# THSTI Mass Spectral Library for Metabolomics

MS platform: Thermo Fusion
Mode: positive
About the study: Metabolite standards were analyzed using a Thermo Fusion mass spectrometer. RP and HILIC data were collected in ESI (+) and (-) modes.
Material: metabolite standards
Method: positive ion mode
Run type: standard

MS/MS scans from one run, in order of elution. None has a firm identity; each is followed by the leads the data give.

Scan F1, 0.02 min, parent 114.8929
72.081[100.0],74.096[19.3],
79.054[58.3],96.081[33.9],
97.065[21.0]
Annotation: No confident formula. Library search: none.

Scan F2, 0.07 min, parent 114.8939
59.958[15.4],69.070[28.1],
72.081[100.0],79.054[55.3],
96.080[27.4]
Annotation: No confident formula. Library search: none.

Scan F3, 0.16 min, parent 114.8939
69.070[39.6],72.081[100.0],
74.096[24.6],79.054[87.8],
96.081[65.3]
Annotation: No confident formula. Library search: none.

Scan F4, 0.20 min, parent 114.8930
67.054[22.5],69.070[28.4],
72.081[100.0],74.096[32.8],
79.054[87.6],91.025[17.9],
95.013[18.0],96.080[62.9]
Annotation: No confident formula. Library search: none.

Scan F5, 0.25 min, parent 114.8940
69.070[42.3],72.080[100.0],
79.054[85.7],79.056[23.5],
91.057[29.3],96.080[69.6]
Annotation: No confident formula. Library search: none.

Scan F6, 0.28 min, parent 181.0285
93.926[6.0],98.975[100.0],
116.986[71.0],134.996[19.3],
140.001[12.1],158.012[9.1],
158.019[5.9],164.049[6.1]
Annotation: Reads as calcium adduct ion (CaC6H9N2O2+). Estimated probability 0.89.

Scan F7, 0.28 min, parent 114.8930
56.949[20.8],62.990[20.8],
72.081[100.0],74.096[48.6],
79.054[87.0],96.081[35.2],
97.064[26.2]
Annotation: No confident formula. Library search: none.

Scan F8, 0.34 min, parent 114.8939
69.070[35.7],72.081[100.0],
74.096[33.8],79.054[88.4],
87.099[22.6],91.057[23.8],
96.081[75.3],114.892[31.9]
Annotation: No confident formula. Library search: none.

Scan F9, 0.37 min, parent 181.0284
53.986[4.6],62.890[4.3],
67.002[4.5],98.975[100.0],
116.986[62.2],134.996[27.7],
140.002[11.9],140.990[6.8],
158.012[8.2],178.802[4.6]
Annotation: Reads as calcium adduct ion (CaC6H9N2O2+). Estimated probability 0.89.

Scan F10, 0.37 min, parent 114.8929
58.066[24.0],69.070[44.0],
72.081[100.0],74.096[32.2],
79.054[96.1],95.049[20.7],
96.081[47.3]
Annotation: No confident formula. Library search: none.

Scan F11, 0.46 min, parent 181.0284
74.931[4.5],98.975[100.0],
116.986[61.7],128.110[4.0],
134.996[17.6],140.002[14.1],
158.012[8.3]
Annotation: Reads as calcium adduct ion (CaC6H9N2O2+). Estimated probability 0.89.

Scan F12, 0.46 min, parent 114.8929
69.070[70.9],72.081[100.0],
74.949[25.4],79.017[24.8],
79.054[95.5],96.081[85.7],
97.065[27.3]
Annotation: No confident formula. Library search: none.

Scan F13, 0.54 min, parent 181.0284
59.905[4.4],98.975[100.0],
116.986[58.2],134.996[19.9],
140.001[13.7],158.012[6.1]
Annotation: Reads as calcium adduct ion (CaC6H9N2O2+). Estimated probability 0.89.

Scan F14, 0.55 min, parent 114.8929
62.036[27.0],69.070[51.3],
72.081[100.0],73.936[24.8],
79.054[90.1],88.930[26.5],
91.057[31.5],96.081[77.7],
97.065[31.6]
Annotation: No confident formula. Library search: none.

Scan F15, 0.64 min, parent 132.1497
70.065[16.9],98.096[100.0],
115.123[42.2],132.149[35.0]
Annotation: Mass differences fit NH3 to 115.123. Bis(3-aminopropyl)amine, NCCCNCCCN; C6H17N3, [M+H]+. No standard was run. Much of the strong signal is not assigned to this ion.

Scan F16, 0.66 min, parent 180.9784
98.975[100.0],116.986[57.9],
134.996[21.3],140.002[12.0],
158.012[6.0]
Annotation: Reads as inorganic or metal-containing ion. Estimated probability 0.80.

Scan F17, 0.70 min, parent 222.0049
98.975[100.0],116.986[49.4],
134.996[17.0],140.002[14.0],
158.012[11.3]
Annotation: Reads as calcium adduct ion (CaC6H9NO4Na+). Estimated probability 0.94.

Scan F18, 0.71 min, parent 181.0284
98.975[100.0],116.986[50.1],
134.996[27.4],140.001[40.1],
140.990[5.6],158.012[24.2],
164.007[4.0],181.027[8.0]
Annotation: Reads as calcium adduct ion (CaC6H9N2O2+). Estimated probability 0.89.

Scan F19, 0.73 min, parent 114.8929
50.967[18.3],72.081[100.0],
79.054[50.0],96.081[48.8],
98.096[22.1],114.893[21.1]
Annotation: No confident formula. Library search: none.

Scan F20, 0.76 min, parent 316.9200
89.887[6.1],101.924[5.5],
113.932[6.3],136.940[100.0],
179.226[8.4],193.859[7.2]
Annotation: Reads as inorganic or metal-containing ion. Estimated probability 0.65.

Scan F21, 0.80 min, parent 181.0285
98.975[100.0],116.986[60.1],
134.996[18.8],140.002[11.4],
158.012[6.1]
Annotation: Reads as calcium adduct ion (CaC6H9N2O2+). Estimated probability 0.89.

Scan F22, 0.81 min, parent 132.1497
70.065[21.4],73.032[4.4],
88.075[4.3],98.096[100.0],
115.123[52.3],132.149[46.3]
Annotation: Mass differences fit NH3 to 115.123. Bis(3-aminopropyl)amine, NCCCNCCCN; C6H17N3, [M+H]+. No standard was run.

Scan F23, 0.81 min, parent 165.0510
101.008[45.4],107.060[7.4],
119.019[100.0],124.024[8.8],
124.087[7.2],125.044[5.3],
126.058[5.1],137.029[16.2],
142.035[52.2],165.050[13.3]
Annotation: Reads as magnesium adduct ion (MgC6H9N2O2+). Estimated probability 0.65.

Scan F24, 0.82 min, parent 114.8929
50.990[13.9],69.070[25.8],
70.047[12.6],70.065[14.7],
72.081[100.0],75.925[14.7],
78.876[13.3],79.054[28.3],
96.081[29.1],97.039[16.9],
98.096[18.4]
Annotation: No confident formula. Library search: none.

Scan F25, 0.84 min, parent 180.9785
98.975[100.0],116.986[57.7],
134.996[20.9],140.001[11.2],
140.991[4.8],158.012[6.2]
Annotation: Reads as inorganic or metal-containing ion. Estimated probability 0.80.
